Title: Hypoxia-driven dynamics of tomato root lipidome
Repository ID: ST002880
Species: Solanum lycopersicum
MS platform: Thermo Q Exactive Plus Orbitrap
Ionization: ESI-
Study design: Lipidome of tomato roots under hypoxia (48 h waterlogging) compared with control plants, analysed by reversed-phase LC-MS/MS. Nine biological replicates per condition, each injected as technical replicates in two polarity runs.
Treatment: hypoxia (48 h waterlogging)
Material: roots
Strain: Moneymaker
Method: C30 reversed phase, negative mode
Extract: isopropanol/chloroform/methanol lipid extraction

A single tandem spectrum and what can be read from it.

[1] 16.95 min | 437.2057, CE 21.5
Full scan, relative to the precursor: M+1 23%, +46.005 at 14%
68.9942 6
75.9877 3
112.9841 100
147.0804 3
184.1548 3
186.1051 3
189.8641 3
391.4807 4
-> Tentative composition C23H30N2NaO5-. Another ion of the same compound would help confirm this.
